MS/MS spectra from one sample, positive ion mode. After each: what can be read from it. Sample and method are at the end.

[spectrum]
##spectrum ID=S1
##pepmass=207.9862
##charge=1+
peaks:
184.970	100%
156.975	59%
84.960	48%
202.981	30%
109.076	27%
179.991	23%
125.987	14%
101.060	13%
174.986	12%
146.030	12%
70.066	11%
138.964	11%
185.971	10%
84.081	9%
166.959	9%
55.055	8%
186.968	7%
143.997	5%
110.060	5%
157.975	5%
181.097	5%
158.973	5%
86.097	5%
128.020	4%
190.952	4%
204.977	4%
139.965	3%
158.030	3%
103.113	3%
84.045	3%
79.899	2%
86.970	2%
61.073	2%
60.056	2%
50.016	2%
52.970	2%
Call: Reads as inorganic or metal-containing ion. Confidence 0.80. RT = 0.2 min

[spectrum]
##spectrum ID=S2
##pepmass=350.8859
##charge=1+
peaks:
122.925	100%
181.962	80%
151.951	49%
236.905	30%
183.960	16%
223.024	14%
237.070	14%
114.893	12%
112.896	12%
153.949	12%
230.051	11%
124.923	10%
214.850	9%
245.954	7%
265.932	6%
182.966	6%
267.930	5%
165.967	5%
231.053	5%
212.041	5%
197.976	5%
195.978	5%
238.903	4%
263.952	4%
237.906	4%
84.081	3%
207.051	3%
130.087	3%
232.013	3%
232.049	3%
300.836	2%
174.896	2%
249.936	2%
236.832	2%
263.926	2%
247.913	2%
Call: Reads as inorganic or metal-containing ion. Confidence 0.80. RT = 0.2 min

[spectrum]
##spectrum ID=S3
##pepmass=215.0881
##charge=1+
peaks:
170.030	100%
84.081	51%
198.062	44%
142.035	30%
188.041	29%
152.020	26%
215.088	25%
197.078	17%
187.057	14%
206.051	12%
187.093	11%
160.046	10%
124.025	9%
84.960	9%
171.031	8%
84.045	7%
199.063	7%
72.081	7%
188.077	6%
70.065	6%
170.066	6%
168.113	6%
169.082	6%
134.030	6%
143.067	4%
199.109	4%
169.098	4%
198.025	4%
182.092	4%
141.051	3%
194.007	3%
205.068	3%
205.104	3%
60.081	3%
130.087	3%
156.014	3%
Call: Mass differences fit NH3 to 198.062, H2O to 197.078, C2H4 to 187.057, C2H7N to 170.030. RT = 0.2 min

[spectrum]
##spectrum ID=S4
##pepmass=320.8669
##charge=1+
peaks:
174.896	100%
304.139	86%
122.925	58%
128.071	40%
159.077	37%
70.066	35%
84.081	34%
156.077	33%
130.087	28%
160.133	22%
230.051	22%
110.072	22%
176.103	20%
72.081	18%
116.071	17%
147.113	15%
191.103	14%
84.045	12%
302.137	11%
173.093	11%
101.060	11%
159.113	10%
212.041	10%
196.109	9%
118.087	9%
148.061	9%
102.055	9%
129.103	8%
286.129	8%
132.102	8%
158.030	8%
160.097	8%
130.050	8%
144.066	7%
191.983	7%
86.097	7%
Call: Low-mass fragments fit 118.087 C5H12NO2+, 116.071 C5H10NO2+, 110.072 C5H8N3+, 102.055 C4H8NO2+, 101.060 C5H9O2+, 86.097 C5H12N+, 84.081 C5H10N+, 84.045 C4H6NO+, 72.081 C4H10N+, 70.066 C4H8N+. RT = 0.3 min

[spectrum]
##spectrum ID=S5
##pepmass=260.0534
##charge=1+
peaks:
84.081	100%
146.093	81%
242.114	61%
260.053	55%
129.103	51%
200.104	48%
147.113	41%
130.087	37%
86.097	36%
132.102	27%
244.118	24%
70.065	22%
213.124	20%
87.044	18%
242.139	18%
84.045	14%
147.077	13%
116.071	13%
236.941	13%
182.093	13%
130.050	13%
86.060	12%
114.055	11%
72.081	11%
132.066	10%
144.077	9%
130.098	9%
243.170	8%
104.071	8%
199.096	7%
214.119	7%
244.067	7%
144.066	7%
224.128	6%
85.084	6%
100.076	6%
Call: Tentative composition C6H15NO8P+. This spectrum alone may not be enough to confirm it. RT = 0.3 min

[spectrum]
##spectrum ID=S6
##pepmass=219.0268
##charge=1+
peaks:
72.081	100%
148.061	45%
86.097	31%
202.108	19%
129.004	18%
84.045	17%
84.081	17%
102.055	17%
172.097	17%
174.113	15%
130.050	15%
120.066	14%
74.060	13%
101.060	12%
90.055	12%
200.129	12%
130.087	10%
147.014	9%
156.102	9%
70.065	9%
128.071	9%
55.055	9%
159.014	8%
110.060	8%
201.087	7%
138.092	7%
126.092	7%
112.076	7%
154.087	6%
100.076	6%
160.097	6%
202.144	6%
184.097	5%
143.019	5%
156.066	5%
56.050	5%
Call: Low-mass fragments fit 130.050 C5H8NO3+, 102.055 C4H8NO2+, 90.055 C3H8NO2+, 84.045 C4H6NO+, 74.060 C3H8NO+, 70.065 C4H8N+, 56.050 C3H6N+. RT = 0.3 min

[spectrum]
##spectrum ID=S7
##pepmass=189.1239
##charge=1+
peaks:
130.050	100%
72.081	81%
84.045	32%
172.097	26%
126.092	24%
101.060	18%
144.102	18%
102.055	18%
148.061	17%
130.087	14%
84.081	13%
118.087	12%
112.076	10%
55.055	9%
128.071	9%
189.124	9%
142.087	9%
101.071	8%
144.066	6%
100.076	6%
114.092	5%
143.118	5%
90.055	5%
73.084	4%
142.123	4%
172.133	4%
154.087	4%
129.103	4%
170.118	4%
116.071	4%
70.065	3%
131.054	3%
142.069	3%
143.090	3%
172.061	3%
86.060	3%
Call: Ion C8H17N2O3+, likely [M+H]+ of C8H16N2O3; structure open. Confidence 0.75. RT = 0.3 min.
Peaks:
- 55.055 C4H7+
- 72.081 C4H10N+
- 84.045 C4H6NO+
- 84.081 C5H10N+
- 90.055 C3H8NO2+ (loss of C5H9NO)
- 100.076 C5H10NO+ (loss of C3H7NO2)
- 101.060 C5H9O2+ (loss of C3H8N2O)
- 101.071 C4H9N2O+ (loss of C4H8O2)
- 102.055 C4H8NO2+ (loss of C4H9NO)
- 112.076 C6H10NO+ (loss of C2H7NO2)
- 114.092 C6H12NO+ (loss of C2H5NO2)
- 118.087 C5H12NO2+ (loss of C3H5NO)
- 126.092 C7H12NO+ (loss of CH5NO2)
- 128.071 C6H10NO2+ (loss of C2H7NO)
- 130.050 C5H8NO3+ (loss of C3H9N)
- 130.087 C6H12NO2+ (loss of C2H5NO)
- 142.087 C7H12NO2+ (loss of CH5NO)
- 143.118 C7H15N2O+ (loss of CH2O2)
- 144.066 C6H10NO3+ (loss of C2H7N)
- 144.102 C7H14NO2+ (loss of CH3NO)
- 172.097 C8H14NO3+ (loss of NH3)
- 189.124 C8H17N2O3+ precursor

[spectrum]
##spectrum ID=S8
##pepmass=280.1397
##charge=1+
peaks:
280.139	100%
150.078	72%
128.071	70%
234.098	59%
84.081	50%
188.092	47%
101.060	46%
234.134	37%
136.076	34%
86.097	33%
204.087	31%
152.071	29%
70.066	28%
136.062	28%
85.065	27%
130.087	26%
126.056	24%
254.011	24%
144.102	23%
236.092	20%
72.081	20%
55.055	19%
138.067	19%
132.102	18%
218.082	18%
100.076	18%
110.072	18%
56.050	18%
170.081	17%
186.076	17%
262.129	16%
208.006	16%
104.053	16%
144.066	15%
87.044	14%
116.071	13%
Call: Tentative composition C11H22NO7+. Confidence 0.60. RT = 0.3 min.
Ranked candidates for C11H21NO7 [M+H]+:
- CC(C)C(NCC(=O)C(O)C(O)C(O)CO)C(=O)O 0.15
- Fructosyl valine, CC(C)C(NC1(CO)OC(CO)C(O)C1O)C(=O)O 0.10
- N-(1-Deoxy-1-fructosyl)valine, CC(C)C(NCC1(O)OC(CO)C(O)C1O)C(=O)O 0.06
- something else 0.69
Peaks:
- 55.055 C4H7+
- 56.050 C3H6N+
- 70.066 C4H8N+
- 72.081 C4H10N+
- 84.081 C5H10N+
- 85.065 C5H9O+
- 86.097 C5H12N+
- 87.044 C4H7O2+
- 100.076 C5H10NO+
- 101.060 C5H9O2+
- 116.071 C5H10NO2+
- 126.056 C6H8NO2+
- 128.071 C6H10NO2+
- 130.087 C6H12NO2+
- 132.102 C6H14NO2+
- 136.076 C8H10NO+
- 144.066 C6H10NO3+
- 144.102 C7H14NO2+
- 152.071 C8H10NO2+
- 170.081 C8H12NO3+
- 186.076 C8H12NO4+ (loss of C3H10O3)
- 188.092 C8H14NO4+ (loss of C3H8O3)
- 204.087 C8H14NO5+ (loss of C3H8O2)
- 234.098 C9H16NO6+ (loss of C2H6O)
- 234.134 C10H20NO5+ (loss of CH2O2)
- 262.129 C11H20NO6+ (loss of H2O)
- 280.139 C11H22NO7+ precursor

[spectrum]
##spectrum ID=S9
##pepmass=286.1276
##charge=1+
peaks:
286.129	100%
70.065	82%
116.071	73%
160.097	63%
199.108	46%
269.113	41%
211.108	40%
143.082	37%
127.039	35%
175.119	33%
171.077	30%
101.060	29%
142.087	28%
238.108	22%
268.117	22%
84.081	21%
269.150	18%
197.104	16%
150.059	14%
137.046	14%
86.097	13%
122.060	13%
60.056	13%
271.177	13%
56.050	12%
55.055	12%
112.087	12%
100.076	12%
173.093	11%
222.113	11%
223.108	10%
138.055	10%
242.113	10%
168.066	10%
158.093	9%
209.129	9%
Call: Mass differences fit H2O to 268.117, CH2O2 + H2O to 222.113. Low-mass fragments fit 168.066 C8H10NO3+, 160.097 C7H14NO3+, 158.093 C6H12N3O2+, 143.082 C6H11N2O2+, 142.087 C7H12NO2+, 138.055 C7H8NO2+, 137.046 C5H5N4O+, 127.039 C6H7O3+, 122.060 C7H8NO+, 116.071 C5H10NO2+, 112.087 C5H10N3+, 101.060 C5H9O2+, 100.076 C5H10NO+, 86.097 C5H12N+, 84.081 C5H10N+, 70.065 C4H8N+, 56.050 C3H6N+, 55.055 C4H7+. Ranked ion formulas (unconfirmed): C12H17N5NaO2+, score 0.08. RT = 0.4 min

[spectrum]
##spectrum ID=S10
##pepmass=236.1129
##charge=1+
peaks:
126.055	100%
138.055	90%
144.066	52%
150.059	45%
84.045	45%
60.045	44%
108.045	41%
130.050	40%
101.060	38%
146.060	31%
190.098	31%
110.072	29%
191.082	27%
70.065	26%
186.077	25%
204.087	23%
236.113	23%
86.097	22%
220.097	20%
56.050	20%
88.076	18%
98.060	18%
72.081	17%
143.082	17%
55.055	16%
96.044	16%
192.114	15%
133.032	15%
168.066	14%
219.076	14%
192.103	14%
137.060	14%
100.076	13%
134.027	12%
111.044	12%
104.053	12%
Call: Tentatively Methyl 2-acetamido-2-deoxy-glucopyranoside, COC1OC(CO)C(O)C(O)C1NC(C)=O or a related isomer (C9H17NO6, [M+H]+). Class: Organooxygen compounds. Confidence 0.64. RT = 0.4 min.
Ranked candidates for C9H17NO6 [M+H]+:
- Methyl 2-acetamido-2-deoxy-glucopyranoside, COC1OC(CO)C(O)C(O)C1NC(C)=O 0.19
- COC1C(O)C(CO)OC(O)C1NC(C)=O 0.03
- something else 0.78
Peaks:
- 55.055 C4H7+
- 56.050 C3H6N+
- 60.045 C2H6NO+
- 70.065 C4H8N+
- 72.081 C4H10N+
- 84.045 C4H6NO+
- 86.097 C5H12N+
- 88.076 C4H10NO+
- 96.044 C5H6NO+
- 98.060 C5H8NO+
- 100.076 C5H10NO+
- 101.060 C5H9O2+
- 108.045 C6H6NO+
- 111.044 C6H7O2+
- 126.055 C6H8NO2+
- 130.050 C5H8NO3+
- 137.060 C8H9O2+ (loss of CH9NO4)
- 138.055 C7H8NO2+ (loss of C2H10O4)
- 144.066 C6H10NO3+ (loss of C3H8O3)
- 146.060 C9H8NO+ (loss of H10O5)
- 168.066 C8H10NO3+ (loss of CH8O3)
- 186.077 C8H12NO4+ (loss of CH6O2)
- 204.087 C8H14NO5+ (loss of CH4O)
- 236.113 C9H18NO6+ precursor

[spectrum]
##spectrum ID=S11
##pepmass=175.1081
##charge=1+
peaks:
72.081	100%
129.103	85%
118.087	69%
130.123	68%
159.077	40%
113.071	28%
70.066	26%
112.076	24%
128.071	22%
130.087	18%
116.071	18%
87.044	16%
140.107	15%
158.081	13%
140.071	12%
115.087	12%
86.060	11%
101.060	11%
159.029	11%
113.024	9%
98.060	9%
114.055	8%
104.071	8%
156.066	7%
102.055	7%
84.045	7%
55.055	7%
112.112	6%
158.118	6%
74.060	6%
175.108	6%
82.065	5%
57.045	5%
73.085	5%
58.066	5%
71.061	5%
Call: [M+H]+ of C7H14N2O3; probably Gly-Val, CC(C)C(NC(=O)CN)C(=O)O or a near isomer. Class: Carboxylic acids and derivatives. Confidence 0.85. RT = 0.4 min.
Ranked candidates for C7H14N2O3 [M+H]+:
- Gly-Val, CC(C)C(NC(=O)CN)C(=O)O 0.85
- something else 0.15
Peaks:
- 55.055 C4H7+
- 57.045 C2H5N2+
- 58.066 C3H8N+
- 70.066 C4H8N+
- 71.061 C3H7N2+
- 72.081 C4H10N+
- 74.060 C3H8NO+
- 82.065 C5H8N+ (loss of C2H7NO3)
- 84.045 C4H6NO+ (loss of C3H9NO2)
- 86.060 C4H8NO+ (loss of C3H7NO2)
- 87.044 C4H7O2+ (loss of C3H8N2O)
- 98.060 C5H8NO+ (loss of C2H7NO2)
- 101.060 C5H9O2+ (loss of C2H6N2O)
- 102.055 C4H8NO2+ (loss of C3H7NO)
- 104.071 C4H10NO2+ (loss of C3H5NO)
- 112.076 C6H10NO+ (loss of CH5NO2)
- 113.071 C5H9N2O+ (loss of C2H6O2)
- 114.055 C5H8NO2+ (loss of C2H7NO)
- 115.087 C5H11N2O+ (loss of C2H4O2)
- 116.071 C5H10NO2+ (loss of C2H5NO)
- 118.087 C5H12NO2+ (loss of C2H3NO)
- 128.071 C6H10NO2+ (loss of CH5NO)
- 129.103 C6H13N2O+ (loss of CH2O2)
- 130.087 C6H12NO2+ (loss of CH3NO)
- 140.071 C7H10NO2+ (loss of H2O + NH3)
- 158.081 C7H12NO3+ (loss of NH3)
- 159.077 C6H11N2O3+ (loss of CH4)
- 175.108 C7H15N2O3+ precursor

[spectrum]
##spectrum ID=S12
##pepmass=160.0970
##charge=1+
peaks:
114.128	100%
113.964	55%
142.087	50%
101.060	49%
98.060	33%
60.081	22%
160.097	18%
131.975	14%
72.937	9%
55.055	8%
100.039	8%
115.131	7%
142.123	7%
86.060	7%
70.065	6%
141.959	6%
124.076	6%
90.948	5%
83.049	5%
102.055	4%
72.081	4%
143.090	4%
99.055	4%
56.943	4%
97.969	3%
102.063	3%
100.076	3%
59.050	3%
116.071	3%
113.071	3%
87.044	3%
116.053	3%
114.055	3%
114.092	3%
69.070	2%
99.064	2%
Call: Ion C7H14NO3+, likely [M+H]+ of C7H13NO3; structure open. RT = 0.4 min

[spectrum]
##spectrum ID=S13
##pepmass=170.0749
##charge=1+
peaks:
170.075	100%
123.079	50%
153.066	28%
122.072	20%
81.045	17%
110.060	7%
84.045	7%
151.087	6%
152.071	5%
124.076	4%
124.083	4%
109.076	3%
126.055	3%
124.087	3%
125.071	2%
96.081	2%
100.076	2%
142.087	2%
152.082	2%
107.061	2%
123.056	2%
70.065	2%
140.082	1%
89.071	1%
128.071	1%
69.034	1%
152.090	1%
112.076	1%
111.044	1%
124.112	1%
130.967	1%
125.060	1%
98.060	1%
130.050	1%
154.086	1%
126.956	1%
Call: [M+H]+ of C7H11N3S, probably 2-methyl-5-(methylsulfanylmethyl)pyrimidin-4-amine, CSCc1cnc(C)nc1N. Confidence 0.73. RT = 0.4 min.
Ranked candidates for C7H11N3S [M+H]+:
- 2-methyl-5-(methylsulfanylmethyl)pyrimidin-4-amine, CSCc1cnc(C)nc1N 0.73
- something else 0.27
Peaks:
- 81.045 C4H5N2+ (loss of C3H7NS)
- 96.081 C6H10N+ (loss of CH2N2S)
- 109.076 C6H9N2+ (loss of CH3NS)
- 122.072 C6H8N3+ (loss of CH4S)
- 123.079 C6H9N3+•
- 124.087 C6H10N3+ (loss of CH2S)
- 170.075 C7H12N3S+ precursor

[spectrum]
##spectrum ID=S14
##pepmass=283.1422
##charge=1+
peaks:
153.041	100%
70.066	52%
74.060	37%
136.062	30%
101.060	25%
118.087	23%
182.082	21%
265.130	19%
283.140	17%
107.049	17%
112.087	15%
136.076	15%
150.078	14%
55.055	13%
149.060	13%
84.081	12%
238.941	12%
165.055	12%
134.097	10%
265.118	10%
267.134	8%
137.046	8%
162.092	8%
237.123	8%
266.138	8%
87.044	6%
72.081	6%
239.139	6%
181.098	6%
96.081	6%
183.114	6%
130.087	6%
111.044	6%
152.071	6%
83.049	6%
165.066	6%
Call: Ion C12H19N4O4+, likely [M+H]+ of C12H18N4O4; structure open. Confidence 0.72. RT = 0.5 min.
Peaks:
- 55.055 C4H7+
- 70.066 C4H8N+
- 72.081 C4H10N+
- 74.060 C3H8NO+
- 83.049 C5H7O+
- 84.081 C5H10N+
- 87.044 C4H7O2+
- 96.081 C6H10N+
- 101.060 C5H9O2+
- 107.049 C7H7O+
- 111.044 C6H7O2+
- 112.087 C5H10N3+
- 118.087 C5H12NO2+
- 130.087 C6H12NO2+
- 134.097 C9H12N+
- 136.076 C8H10NO+
- 137.046 C5H5N4O+
- 149.060 C9H9O2+
- 152.071 C8H10NO2+
- 153.041 C5H5N4O2+
- 162.092 C10H12NO+
- 165.055 C9H9O3+
- 165.066 C8H9N2O2+
- 181.098 C9H13N2O2+
- 182.082 C9H12NO3+
- 183.114 C9H15N2O2+
- 265.130 C12H17N4O3+ (loss of H2O)
- 283.140 C12H19N4O4+ precursor

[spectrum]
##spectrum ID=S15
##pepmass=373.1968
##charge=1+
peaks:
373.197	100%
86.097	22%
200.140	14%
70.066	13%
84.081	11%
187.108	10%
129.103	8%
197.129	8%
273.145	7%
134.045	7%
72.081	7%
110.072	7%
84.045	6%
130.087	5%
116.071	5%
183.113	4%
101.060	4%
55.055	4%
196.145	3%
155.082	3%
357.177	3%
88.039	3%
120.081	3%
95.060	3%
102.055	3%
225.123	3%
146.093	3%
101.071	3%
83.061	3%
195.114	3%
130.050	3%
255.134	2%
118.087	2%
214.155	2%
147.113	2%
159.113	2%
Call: Low-mass fragments fit 159.113 C7H15N2O2+, 155.082 C7H11N2O2+, 147.113 C6H15N2O2+, 146.093 C5H12N3O2+, 130.087 C6H12NO2+, 130.050 C5H8NO3+, 129.103 C6H13N2O+, 120.081 C8H10N+, 118.087 C5H12NO2+, 116.071 C5H10NO2+, 110.072 C5H8N3+, 102.055 C4H8NO2+, 101.071 C4H9N2O+, 101.060 C5H9O2+, 95.060 C5H7N2+, 88.039 C3H6NO2+, 86.097 C5H12N+, 84.081 C5H10N+, 84.045 C4H6NO+, 83.061 C4H7N2+, 72.081 C4H10N+, 70.066 C4H8N+, 55.055 C4H7+. RT = 0.5 min

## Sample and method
Species: Homo sapiens
Mass spectrometer: Q Exactive
Material form: aqueous
Method: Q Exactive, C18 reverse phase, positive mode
Treatment: vegan diet
Material: feces
Extract: methanol-water (1:1)
Dataset: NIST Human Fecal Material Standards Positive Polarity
Keywords: Fecal, Stool, Omnivore Fecal Material, Vegan Fecal Material
Repository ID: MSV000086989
